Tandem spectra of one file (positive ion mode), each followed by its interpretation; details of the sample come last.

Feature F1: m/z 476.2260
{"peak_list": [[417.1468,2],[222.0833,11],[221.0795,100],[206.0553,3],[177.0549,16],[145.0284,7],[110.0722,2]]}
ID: Best ion formula, uncertain: C25H34NO8+. Observed at 3.3 min.
Assigned peaks: 221.0795: C12H13O4+; 177.0549: C10H9O3+; 145.0284: C9H5O2+

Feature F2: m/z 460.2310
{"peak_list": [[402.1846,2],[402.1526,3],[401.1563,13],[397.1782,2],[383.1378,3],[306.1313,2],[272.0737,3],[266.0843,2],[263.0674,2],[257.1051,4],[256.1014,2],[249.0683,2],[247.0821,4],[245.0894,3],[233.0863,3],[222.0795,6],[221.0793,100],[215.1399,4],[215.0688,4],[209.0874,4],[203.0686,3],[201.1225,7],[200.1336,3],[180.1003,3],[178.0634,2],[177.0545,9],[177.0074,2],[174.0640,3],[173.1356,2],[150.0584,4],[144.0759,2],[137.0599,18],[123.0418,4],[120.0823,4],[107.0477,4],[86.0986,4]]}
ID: Best ion formula, uncertain: C25H34NO7+. Observed at 3.6 min.
Ranked candidates for C25H34NO7 [M]+: COc1cc(CC(CO)Oc2ccc(C=CC(=O)OCC[N+](C)(C)C)cc2OC)ccc1O (in silico), p=0.11; not listed, p=0.89
Assigned peaks: 401.1563: C22H25O7+ (loss of C3H9N); 221.0793: C12H13O4+; 215.0688: C13H11O3+; 177.0545: C10H9O3+; 137.0599: C8H9O2+

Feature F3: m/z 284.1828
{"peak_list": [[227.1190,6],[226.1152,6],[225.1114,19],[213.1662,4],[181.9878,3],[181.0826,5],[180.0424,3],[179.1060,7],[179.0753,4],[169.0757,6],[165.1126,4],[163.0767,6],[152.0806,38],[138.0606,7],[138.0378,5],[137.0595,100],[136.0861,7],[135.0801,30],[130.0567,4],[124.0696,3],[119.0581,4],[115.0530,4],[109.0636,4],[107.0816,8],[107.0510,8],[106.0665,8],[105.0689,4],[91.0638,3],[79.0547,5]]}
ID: Small ions: 79.0547 C6H7+. Observed at 3.6 min.

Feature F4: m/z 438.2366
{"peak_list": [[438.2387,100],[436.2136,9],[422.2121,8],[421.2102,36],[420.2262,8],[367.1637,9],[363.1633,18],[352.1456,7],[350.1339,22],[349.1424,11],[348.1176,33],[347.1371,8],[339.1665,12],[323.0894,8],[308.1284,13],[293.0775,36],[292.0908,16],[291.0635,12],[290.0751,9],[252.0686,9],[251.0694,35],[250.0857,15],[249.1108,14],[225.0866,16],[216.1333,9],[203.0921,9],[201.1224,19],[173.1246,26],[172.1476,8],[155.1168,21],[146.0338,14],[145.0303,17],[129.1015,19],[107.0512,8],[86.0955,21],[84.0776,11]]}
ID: [M+H]+ of C25H31N3O4; best candidate, uncertain: Lunarine, O=C1CCC23C=CC(=O)NCCCCNCCCNC(=O)C=Cc4ccc(c2c4)OC3C1. Observed at 3.6 min.
Ranked candidates for C25H31N3O4 [M+H]+: Lunarine, O=C1CCC23C=CC(=O)NCCCCNCCCNC(=O)C=Cc4ccc(c2c4)OC3C1, p=0.53; O=C1CCC23C=CC(=O)NCCCNCCCCNC(=O)C=Cc4ccc(c2c4)OC3C1, p=0.04; not listed, p=0.43
Assigned peaks: 438.2387: precursor; 421.2102: C25H29N2O4+ (loss of NH3); 420.2262: C25H30N3O3+ (loss of H2O); 367.1637: C21H23N2O4+ (loss of C4H9N); 349.1424: C22H21O4+ (loss of C3H11N3); 339.1665: C20H23N2O3+ (loss of C5H9NO); 251.0694: C16H11O3+; 250.0857: C16H12NO2+; 249.1108: C14H17O4+; 225.0866: C10H13N2O4+; 216.1333: C9H18N3O3+; 203.0921: C12H13NO2+•; 201.1224: C9H17N2O3+; 155.1168: C8H15N2O+; 146.0338: C7H4N3O+; 129.1015: C6H13N2O+; 86.0955: C5H12N+

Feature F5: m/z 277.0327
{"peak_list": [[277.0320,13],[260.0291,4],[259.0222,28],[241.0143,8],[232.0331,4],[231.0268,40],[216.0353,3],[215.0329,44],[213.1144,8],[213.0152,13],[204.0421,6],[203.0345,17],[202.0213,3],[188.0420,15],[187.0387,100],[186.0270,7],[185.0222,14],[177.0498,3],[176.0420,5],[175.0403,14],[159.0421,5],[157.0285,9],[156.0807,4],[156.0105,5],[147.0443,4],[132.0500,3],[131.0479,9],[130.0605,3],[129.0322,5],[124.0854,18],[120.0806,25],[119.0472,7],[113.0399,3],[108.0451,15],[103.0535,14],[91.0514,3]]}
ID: Precursor loses H2O to 259.0222, CH2O2 to 231.0268. Small ions: 103.0535 C8H7+. Observed at 3.3 min.

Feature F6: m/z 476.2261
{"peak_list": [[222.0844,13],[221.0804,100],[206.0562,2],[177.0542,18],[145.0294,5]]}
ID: Best ion formula, uncertain: C25H34NO8+. Observed at 3.4 min.
Assigned peaks: 221.0804: C12H13O4+; 177.0542: C10H9O3+

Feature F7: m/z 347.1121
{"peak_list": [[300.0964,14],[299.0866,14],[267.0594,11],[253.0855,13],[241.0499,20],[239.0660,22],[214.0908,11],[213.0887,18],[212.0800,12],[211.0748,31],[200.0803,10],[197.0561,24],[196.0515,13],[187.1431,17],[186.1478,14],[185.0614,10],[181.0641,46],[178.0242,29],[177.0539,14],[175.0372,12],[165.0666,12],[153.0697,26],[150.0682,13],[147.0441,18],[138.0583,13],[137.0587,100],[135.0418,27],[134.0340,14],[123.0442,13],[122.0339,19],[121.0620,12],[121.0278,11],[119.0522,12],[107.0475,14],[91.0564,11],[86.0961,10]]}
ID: Precursor loses C6H10O5 to 185.0614. Small ions: 123.0442 C7H7O2+, 122.0339 C5H4N3O+, 86.0961 C5H12N+. Observed at 3.3 min.

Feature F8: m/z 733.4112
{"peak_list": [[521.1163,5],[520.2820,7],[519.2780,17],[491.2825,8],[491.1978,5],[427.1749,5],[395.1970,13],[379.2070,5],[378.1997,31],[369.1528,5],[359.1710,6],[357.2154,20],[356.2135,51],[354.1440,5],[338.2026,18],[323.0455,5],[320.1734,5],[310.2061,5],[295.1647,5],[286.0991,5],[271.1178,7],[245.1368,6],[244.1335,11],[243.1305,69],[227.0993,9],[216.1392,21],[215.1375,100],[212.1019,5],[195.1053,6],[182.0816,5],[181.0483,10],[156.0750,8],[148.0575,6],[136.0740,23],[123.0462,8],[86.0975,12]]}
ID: Likely formula C36H56N6O10 ([M+H]+, ion C36H57N6O10+). Observed at 4.0 min.
Assigned peaks: 491.1978: C24H31N2O9+; 378.1997: C19H28N3O5+; 354.1440: C19H20N3O4+; 338.2026: C12H28N5O6+; 320.1734: C20H22N3O+; 310.2061: C11H28N5O5+; 243.1305: C9H17N5O3+•; 215.1375: C10H19N2O3+; 212.1019: C9H14N3O3+; 181.0483: C9H9O4+; 156.0750: C6H10N3O2+

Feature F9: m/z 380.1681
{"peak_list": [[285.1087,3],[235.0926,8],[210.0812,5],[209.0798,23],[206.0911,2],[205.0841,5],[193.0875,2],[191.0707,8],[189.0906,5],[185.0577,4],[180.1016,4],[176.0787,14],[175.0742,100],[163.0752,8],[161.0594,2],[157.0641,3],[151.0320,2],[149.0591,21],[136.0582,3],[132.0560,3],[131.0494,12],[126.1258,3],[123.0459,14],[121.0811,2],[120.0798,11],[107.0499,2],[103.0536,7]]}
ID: Likely formula C19H25NO7 ([M+H]+, ion C19H26NO7+). Observed at 3.8 min.
Assigned peaks: 209.0798: C11H13O4+; 205.0841: C12H13O3+; 189.0906: C12H13O2+; 180.1016: C10H14NO2+; 175.0742: C11H11O2+; 163.0752: C10H11O2+; 149.0591: C9H9O2+; 131.0494: C9H7O+; 120.0798: C8H10N+; 103.0536: C8H7+

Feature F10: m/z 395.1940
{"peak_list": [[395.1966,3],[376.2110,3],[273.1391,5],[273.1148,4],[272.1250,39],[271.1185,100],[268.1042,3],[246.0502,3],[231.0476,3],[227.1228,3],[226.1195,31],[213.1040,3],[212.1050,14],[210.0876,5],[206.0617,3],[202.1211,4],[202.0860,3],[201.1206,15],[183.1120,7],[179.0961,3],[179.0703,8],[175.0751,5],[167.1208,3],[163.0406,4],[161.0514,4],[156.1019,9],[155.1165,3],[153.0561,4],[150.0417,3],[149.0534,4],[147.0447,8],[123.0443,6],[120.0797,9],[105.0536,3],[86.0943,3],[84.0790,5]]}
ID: Likely formula C23H26N2O4 ([M+H]+, ion C23H27N2O4+). Observed at 3.8 min.
Assigned peaks: 395.1966: precursor; 273.1391: C19H17N2+; 272.1250: C16H18NO3+; 271.1185: C16H17NO3+•; 226.1195: C12H18O4+•; 212.1050: C14H14NO+; 183.1120: C9H15N2O2+; 179.0703: C10H11O3+; 175.0751: C11H11O2+; 156.1019: C8H14NO2+; 123.0443: C7H7O2+; 120.0797: C8H10N+

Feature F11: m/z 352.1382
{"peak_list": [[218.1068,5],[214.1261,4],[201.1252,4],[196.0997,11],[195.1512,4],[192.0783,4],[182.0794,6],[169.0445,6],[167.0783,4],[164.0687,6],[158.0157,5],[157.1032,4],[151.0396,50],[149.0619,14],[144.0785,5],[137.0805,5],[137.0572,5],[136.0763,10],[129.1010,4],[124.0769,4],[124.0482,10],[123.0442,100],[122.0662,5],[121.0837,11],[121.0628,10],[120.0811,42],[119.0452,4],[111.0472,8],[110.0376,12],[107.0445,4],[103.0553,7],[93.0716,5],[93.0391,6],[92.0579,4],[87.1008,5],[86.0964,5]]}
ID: Best ion formula, uncertain: C17H22NO7+. This scan alone may not settle the call. Observed at 3.7 min.
Assigned peaks: 182.0794: C9H12NO3+; 164.0687: C9H10NO2+; 123.0442: C7H7O2+; 120.0811: C8H10N+; 86.0964: C5H12N+

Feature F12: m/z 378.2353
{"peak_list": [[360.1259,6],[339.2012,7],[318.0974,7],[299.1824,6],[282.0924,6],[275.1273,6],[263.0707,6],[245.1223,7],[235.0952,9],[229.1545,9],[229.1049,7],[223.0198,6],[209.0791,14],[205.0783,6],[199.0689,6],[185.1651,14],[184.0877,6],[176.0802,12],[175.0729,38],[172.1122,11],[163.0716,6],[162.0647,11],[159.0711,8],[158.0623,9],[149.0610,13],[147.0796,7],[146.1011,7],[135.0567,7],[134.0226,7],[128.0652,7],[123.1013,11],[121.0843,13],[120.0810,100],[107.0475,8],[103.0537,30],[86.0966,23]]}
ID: Likely formula C20H31N3O4 ([M+H]+, ion C20H32N3O4+). Observed at 3.7 min.
Ranked candidates for C20H31N3O4 [M+H]+: Phe-Val-Ile, CCC(C)C(NC(=O)C(NC(=O)C(N)Cc1ccccc1)C(C)C)C(=O)O, p=0.16; Phe-Ile-Val, CCC(C)C(NC(=O)C(N)Cc1ccccc1)C(=O)NC(C(=O)O)C(C)C, p=0.07; Phe-Leu-Val, CC(C)CC(NC(=O)C(N)Cc1ccccc1)C(=O)NC(C(=O)O)C(C)C, p=0.03; not listed, p=0.74
Assigned peaks: 275.1273: C16H19O4+; 235.0952: C13H15O4+; 229.1545: C11H21N2O3+; 209.0791: C11H13O4+; 199.0689: C8H11N2O4+; 185.1651: C10H21N2O+; 176.0802: C9H10N3O+; 175.0729: C9H9N3O+•; 172.1122: C12H14N+; 162.0647: C8H8N3O+; 147.0796: C10H11O+; 134.0226: C7H4NO2+; 120.0810: C8H10N+; 103.0537: C8H7+; 86.0966: C5H12N+

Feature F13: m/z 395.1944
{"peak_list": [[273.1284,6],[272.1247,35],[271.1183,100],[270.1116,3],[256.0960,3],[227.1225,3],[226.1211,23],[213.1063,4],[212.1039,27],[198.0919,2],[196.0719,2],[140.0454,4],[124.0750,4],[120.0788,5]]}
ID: Likely formula C23H26N2O4 ([M+H]+, ion C23H27N2O4+). This scan alone may not settle the call. Observed at 3.8 min.
Assigned peaks: 271.1183: C16H17NO3+•; 226.1211: C15H16NO+; 212.1039: C11H16O4+•

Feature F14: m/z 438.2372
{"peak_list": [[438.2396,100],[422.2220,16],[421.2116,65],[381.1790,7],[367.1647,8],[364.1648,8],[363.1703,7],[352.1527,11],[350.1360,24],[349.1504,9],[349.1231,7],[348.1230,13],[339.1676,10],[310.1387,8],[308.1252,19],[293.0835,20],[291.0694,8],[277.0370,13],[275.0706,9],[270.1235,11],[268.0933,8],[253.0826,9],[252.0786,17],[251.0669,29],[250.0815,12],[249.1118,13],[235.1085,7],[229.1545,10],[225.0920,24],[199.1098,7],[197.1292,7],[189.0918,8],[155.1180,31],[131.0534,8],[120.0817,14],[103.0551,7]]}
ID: Likely formula C25H31N3O4 ([M+H]+, ion C25H32N3O4+). Observed at 3.4 min.
Ranked candidates for C25H31N3O4 [M+H]+: O=C1CCC23C=CC(=O)NCCCNCCCCNC(=O)C=Cc4ccc(c2c4)OC3C1, p=0.30; Lunarine, O=C1CCC23C=CC(=O)NCCCCNCCCNC(=O)C=Cc4ccc(c2c4)OC3C1, p=0.10; not listed, p=0.60
Assigned peaks: 438.2396: precursor; 421.2116: C25H29N2O4+ (loss of NH3); 381.1790: C22H25N2O4+ (loss of C3H7N); 367.1647: C21H23N2O4+ (loss of C4H9N); 364.1648: C21H22N3O3+ (loss of C4H10O); 363.1703: C22H23N2O3+ (loss of C3H9NO); 352.1527: C21H22NO4+ (loss of C4H10N2); 350.1360: C21H20NO4+ (loss of C4H12N2); 349.1504: C21H21N2O3+ (loss of C4H11NO); 339.1676: C20H23N2O3+ (loss of C5H9NO); 308.1252: C19H18NO3+; 253.0826: C14H11N3O2+•; 251.0669: C14H9N3O2+•; 250.0815: C11H12N3O4+; 249.1118: C14H17O4+; 235.1085: C15H13N3+•; 229.1545: C11H21N2O3+; 199.1098: C14H15O+; 155.1180: C8H15N2O+

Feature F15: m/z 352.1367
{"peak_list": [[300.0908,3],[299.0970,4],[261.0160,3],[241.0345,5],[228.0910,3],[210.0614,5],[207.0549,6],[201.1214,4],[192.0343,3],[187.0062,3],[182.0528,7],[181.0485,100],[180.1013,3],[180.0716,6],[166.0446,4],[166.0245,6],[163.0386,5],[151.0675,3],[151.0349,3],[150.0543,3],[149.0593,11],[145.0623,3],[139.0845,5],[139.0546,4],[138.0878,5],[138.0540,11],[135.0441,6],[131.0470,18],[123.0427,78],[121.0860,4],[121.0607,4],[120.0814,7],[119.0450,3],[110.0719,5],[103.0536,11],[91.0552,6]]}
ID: Best ion formula, uncertain: C17H22NO7+. Observed at 3.5 min.
Assigned peaks: 241.0345: C10H9O7+; 181.0485: C9H9O4+; 163.0386: C9H7O3+; 149.0593: C9H9O2+; 138.0540: C7H8NO2+; 135.0441: C8H7O2+; 123.0427: C7H7O2+; 103.0536: C8H7+

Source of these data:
Organisms in the study include: Homo sapiens, Bacteria
Mass spectrometer: Orbitrap Fusion
Preparation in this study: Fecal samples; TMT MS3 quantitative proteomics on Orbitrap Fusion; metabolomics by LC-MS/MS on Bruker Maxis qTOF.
Title: UC Severity Multiomics MSV000082094
Accession: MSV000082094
